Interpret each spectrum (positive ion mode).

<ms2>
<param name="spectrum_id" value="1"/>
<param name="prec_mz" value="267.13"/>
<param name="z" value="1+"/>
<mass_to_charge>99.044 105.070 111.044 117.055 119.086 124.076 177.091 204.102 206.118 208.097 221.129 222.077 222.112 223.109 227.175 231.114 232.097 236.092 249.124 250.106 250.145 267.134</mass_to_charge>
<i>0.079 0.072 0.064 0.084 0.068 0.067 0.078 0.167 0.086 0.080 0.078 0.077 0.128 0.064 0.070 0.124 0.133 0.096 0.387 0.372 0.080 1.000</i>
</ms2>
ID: Probably not a sample metabolite as such: calcium adduct ion, CaC10H27O3S+. Observed at 2.5 min.

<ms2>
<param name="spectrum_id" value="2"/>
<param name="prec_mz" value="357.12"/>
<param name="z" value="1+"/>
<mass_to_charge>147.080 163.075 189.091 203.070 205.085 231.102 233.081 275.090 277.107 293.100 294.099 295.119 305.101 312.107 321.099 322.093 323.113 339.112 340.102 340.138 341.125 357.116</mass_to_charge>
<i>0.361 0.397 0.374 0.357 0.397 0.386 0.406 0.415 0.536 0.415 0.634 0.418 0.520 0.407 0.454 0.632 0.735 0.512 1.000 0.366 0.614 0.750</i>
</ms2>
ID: Probably not a sample metabolite as such: calcium adduct ion, CaC13H23N3O6+. Observed at 2.5 min.

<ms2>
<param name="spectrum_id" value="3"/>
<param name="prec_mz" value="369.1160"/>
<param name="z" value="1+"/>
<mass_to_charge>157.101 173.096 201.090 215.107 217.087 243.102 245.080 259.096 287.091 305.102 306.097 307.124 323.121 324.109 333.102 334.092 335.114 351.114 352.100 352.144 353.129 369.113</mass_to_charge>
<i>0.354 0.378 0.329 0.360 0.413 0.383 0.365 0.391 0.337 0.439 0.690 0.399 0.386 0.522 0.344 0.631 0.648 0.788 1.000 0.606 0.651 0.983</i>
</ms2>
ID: Probably not a sample metabolite as such: calcium adduct ion, CaC15H25N2O4S+. Observed at 2.5 min.

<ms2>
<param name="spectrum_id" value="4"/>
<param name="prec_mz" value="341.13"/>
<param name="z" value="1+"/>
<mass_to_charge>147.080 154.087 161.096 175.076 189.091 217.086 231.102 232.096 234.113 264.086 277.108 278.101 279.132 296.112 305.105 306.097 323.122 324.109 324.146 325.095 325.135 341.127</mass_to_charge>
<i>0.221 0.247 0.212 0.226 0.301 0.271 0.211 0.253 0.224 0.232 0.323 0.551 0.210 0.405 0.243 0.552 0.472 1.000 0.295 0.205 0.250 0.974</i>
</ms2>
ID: Reads as metal adduct ion. Observed at 2.6 min.

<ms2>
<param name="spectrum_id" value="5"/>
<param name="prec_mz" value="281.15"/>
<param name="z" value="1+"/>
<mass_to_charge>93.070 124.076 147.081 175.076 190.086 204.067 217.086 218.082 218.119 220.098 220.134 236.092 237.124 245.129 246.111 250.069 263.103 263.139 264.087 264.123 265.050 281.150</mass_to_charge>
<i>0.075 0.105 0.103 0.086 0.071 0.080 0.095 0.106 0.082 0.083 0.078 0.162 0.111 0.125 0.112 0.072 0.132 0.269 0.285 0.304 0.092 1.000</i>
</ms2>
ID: Fragments with one fitting formula: 93.070 C7H9+. Observed at 2.6 min.

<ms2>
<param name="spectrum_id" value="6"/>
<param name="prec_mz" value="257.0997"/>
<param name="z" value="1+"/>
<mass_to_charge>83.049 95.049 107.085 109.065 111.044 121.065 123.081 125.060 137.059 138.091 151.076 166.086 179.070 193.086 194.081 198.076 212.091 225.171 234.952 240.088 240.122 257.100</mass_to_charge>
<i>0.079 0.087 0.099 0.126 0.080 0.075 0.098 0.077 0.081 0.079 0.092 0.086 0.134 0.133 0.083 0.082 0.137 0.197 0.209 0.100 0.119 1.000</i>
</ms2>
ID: Fragments with one fitting formula: 107.085 C8H11+. Observed at 2.6 min.

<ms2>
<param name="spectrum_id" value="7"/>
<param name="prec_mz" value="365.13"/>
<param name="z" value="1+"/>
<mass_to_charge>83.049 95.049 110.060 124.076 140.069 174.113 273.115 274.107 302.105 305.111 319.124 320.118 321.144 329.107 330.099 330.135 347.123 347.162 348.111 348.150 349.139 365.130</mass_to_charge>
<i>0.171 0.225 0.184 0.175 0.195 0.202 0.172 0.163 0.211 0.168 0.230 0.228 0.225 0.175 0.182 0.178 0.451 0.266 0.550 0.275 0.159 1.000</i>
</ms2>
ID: Unknown. Observed at 2.6 min.

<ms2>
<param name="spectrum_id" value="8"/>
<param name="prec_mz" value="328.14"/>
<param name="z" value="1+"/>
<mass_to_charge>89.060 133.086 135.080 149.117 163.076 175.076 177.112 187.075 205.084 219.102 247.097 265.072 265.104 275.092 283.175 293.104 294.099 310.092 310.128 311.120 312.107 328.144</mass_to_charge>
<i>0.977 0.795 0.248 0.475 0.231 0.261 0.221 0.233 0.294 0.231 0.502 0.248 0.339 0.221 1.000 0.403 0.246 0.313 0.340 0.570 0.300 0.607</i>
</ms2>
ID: Fragments with one fitting formula: 149.117 C7H17O3+, 89.060 C4H9O2+. Possible markers: 89.060 (polyethylene glycol unit). Observed at 2.6 min.

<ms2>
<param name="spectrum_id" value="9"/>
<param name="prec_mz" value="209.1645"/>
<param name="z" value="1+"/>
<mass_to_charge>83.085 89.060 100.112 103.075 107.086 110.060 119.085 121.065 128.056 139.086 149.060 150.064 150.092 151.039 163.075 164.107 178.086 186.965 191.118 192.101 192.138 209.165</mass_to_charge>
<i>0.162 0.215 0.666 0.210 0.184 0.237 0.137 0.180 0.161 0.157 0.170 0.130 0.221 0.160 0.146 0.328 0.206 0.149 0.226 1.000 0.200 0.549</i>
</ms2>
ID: Fragments with one fitting formula: 119.085 C9H11+, 107.086 C8H11+, 100.112 C6H14N+, 83.085 C6H11+. Observed at 2.6 min.

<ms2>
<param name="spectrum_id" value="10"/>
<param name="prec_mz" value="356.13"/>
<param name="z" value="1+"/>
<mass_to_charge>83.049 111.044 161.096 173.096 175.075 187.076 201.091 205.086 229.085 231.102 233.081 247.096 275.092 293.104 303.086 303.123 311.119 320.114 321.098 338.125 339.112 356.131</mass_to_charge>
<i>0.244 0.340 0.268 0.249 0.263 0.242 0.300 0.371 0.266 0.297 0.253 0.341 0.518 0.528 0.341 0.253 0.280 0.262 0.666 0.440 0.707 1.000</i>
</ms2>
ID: Reads as metal adduct ion. Observed at 2.6 min.

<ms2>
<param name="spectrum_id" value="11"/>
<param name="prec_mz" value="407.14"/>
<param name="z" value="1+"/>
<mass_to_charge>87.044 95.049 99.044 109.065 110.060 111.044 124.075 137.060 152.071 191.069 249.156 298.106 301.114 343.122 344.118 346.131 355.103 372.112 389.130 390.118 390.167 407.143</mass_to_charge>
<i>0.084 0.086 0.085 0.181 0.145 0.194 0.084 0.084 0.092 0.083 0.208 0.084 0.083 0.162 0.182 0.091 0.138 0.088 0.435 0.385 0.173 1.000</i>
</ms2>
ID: Fragments with one fitting formula: 152.071 C8H10NO2+, 87.044 C4H7O2+. Observed at 2.6 min.

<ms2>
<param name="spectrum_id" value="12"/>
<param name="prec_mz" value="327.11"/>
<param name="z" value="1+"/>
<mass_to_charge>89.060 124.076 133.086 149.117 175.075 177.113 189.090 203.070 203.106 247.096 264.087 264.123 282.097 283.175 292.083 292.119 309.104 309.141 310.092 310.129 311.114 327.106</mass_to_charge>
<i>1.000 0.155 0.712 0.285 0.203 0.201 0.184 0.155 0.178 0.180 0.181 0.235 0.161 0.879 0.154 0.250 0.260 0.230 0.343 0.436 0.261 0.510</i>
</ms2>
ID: Fragments with one fitting formula: 149.117 C7H17O3+, 89.060 C4H9O2+. Possible markers: 89.060 (polyethylene glycol unit). Observed at 2.6 min.

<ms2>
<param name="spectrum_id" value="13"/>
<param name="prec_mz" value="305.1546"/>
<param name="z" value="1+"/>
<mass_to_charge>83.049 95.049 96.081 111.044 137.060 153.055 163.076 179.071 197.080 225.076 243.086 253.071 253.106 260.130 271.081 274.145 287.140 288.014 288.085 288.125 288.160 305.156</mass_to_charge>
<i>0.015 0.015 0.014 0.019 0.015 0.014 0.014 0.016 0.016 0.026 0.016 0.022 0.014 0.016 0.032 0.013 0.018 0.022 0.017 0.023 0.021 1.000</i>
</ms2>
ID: Fragments with one fitting formula: 96.081 C6H10N+. Observed at 2.7 min.

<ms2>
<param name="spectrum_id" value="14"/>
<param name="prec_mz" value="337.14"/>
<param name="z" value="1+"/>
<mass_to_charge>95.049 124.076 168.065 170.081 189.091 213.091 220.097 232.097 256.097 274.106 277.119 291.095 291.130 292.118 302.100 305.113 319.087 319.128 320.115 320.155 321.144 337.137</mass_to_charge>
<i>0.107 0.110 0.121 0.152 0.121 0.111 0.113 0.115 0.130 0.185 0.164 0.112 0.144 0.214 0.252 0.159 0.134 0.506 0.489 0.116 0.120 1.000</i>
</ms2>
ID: Unknown. Observed at 2.7 min.

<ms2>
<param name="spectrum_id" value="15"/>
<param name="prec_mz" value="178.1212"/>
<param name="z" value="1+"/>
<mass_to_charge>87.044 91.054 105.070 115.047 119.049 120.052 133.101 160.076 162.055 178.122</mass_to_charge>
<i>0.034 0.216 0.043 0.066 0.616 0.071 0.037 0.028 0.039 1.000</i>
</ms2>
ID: Fragments with one fitting formula: 133.101 C10H13+, 105.070 C8H9+, 91.054 C7H7+. Possible markers: 91.054 (benzyl or tropylium). Observed at 2.7 min.

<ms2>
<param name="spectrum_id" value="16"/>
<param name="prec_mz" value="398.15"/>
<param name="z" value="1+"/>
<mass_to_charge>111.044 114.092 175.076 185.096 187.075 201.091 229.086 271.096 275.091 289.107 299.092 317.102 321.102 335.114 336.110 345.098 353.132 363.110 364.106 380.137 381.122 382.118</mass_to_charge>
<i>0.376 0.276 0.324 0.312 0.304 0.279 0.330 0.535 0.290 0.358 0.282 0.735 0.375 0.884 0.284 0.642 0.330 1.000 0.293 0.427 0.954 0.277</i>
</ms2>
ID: Unknown. Observed at 2.7 min.

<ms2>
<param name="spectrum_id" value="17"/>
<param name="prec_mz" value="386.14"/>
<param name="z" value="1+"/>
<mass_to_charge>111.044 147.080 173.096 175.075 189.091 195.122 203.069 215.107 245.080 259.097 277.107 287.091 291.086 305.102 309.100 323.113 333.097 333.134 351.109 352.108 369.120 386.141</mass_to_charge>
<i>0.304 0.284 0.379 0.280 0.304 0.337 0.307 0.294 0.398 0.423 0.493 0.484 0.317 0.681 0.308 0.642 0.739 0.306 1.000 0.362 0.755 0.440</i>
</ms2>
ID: Probably not a sample metabolite as such: calcium adduct ion, CaC17H29NO4Cl+. Observed at 2.7 min.

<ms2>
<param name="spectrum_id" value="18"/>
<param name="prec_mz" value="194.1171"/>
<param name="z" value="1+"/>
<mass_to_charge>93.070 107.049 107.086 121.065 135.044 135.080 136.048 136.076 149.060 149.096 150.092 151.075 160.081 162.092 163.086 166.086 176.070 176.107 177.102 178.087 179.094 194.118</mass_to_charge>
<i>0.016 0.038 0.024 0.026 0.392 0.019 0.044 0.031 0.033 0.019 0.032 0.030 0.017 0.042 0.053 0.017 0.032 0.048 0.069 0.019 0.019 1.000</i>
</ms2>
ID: Fragments with one fitting formula: 107.086 C8H11+. Observed at 2.7 min.

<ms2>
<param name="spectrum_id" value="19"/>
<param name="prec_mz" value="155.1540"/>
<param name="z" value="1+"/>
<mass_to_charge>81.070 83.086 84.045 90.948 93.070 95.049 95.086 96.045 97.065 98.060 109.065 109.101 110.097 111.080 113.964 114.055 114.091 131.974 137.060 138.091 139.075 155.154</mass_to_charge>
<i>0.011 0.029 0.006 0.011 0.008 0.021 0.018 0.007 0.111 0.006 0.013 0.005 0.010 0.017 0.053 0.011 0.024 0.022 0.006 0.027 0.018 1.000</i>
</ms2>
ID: Fragments with one fitting formula: 110.097 C7H12N+, 95.086 C7H11+, 83.086 C6H11+, 81.070 C6H9+. Observed at 2.7 min.

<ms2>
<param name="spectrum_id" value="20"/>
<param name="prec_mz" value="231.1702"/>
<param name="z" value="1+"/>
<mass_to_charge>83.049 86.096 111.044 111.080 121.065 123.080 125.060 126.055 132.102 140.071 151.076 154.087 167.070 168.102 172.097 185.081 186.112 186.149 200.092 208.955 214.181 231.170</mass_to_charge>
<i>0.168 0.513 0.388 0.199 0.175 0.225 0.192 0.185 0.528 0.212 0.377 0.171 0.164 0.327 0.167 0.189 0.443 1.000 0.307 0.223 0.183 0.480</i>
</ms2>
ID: Fragments with one fitting formula: 86.096 C5H12N+. Possible markers: 86.096 (leucine or isoleucine immonium). Observed at 2.7 min.

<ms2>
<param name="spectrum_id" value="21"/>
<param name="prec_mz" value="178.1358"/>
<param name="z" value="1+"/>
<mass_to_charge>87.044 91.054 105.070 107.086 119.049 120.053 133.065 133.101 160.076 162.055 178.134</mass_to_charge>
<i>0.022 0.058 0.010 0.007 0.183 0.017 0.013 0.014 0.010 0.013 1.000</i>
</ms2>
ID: Fragments with one fitting formula: 133.101 C10H13+, 105.070 C8H9+, 91.054 C7H7+. Possible markers: 91.054 (benzyl or tropylium). Observed at 2.7 min.

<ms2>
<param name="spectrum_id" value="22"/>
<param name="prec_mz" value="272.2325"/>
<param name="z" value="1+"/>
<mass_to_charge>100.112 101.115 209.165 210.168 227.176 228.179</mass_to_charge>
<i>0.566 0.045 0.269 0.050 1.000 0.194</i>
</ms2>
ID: Fragments with one fitting formula: 100.112 C6H14N+. Observed at 2.8 min.

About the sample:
Source given for the study: environmental samples
Acquired on: Q Exactive
Preparation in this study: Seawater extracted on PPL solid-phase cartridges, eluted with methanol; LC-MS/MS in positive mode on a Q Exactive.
Run details: material: seawater dissolved organic matter; extract: PPL solid-phase extraction; method: positive mode
Study: Marine DOM Hawaii K-Bay Survey
Tags: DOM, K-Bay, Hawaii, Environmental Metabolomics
